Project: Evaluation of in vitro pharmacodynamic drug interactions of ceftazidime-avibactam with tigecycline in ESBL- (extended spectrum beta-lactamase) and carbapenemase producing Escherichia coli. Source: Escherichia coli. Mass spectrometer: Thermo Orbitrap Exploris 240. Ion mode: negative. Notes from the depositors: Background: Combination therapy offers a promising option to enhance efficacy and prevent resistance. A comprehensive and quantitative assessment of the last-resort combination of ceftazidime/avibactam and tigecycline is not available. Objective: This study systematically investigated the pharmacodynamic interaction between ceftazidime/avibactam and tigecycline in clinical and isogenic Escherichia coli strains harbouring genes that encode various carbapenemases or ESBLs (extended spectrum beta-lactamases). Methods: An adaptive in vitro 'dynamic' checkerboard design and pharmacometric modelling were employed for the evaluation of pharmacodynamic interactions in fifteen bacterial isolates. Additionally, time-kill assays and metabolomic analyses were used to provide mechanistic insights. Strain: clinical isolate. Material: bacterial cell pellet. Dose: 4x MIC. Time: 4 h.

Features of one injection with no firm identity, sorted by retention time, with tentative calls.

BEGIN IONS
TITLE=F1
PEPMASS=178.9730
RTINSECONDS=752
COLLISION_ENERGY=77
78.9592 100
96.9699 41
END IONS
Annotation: Reads as inorganic or metal-containing ion. The spectrum may be mixed.

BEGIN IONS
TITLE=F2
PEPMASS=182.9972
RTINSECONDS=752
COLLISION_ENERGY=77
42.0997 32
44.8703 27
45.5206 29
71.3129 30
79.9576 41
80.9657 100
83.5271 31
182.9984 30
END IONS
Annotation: The ion is C4H7O6S-. A better scan would help confirm this.

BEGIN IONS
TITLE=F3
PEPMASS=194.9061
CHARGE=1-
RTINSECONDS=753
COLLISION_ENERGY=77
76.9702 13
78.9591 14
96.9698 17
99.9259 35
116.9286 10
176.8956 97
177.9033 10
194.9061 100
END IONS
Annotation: Reads as inorganic or metal-containing ion.

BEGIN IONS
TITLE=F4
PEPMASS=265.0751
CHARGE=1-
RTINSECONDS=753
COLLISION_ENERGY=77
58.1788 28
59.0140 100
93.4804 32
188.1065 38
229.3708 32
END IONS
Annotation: C10H17O6S-; most likely C10H18O6S as [M-H]-. No structure assigned. A better scan would help confirm this.
Fragment ions: 59.0140 C2H3O2-

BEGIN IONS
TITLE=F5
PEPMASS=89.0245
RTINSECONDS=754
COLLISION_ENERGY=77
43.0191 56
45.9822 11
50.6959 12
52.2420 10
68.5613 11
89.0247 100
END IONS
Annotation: The ion is C3H5O3-. A better scan would help confirm this.
Fragment ions: 43.0191 C2H3O- loss of CH2O2 | 89.0247 precursor

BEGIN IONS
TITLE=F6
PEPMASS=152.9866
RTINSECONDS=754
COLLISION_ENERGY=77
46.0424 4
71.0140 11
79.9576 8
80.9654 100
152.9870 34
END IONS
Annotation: Tentatively 3-Sulfopropanoic acid, O=C(O)CCS(=O)(=O)O (C3H6O5S, [M-H]-). Class: Organic sulfonic acids and derivatives.
Fragment ions: 71.0140 C3H3O2- loss of H2O3S | 80.9654 HO3S- loss of C3H4O2 | 152.9870 precursor
Ranked candidates for C3H6O5S [M-H]-: 3-Sulfopropanoic acid, O=C(O)CCS(=O)(=O)O 0.58 | 3-hydroxy-2-oxopropane-1-sulfonic acid, O=C(CO)CS(=O)(=O)O 0.05 | none of these 0.37

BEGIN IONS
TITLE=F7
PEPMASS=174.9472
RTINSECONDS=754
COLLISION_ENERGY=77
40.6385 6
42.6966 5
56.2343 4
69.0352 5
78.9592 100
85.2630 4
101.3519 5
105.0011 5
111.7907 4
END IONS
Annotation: Ion formula probably CH4O6PS-. A better scan would help confirm this.
Fragment ions: 78.9592 O3P- loss of CH4O3S

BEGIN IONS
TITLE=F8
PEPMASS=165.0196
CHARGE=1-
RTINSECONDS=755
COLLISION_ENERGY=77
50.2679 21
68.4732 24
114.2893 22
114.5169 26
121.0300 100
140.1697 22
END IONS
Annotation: The ion is C8H5O4-. A better scan would help confirm this. Much of the strong signal is not assigned to this ion.

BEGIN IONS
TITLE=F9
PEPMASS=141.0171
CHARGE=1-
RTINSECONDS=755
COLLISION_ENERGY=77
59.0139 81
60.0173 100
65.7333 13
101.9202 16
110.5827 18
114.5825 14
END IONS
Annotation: Ion formula probably C4H6NaO4-. This ion alone may not settle the call. Much of the strong signal is not assigned to this ion.

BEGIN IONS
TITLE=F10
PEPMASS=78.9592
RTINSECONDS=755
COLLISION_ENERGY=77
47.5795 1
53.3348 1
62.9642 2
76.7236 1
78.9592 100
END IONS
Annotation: Ion formula probably CClO2-. A better scan would help confirm this.

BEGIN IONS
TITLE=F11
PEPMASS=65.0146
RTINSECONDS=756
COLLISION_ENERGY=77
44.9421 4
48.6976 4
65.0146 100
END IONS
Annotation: Ion formula probably C3HN2-. A better scan would help confirm this.

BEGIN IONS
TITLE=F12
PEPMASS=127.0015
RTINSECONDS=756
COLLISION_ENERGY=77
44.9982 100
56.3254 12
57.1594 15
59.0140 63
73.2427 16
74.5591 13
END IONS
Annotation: Reads as salt cluster ion (C3H4O4Na-).

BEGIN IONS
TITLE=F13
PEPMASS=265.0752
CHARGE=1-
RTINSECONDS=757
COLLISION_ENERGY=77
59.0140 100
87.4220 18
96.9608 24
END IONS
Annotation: Ion formula probably C10H17O6S-. A better scan would help confirm this.
Fragment ions: 59.0140 C2H3O2- | 96.9608 HO4S-

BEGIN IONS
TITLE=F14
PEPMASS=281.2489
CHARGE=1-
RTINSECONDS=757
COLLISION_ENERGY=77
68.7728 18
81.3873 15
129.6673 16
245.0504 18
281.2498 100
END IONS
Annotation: Ion formula probably C18H33O2-. A better scan would help confirm this.

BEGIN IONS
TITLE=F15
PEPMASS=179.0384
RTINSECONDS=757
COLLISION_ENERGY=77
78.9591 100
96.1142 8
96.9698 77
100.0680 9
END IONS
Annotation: Reads as inorganic or metal-containing ion. The spectrum may be mixed.

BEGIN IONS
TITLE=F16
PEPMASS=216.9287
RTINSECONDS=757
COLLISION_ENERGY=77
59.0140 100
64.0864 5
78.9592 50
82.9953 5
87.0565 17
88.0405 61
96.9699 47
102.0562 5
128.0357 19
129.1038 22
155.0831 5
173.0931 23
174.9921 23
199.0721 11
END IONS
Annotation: Unassigned. The spectrum may be mixed.
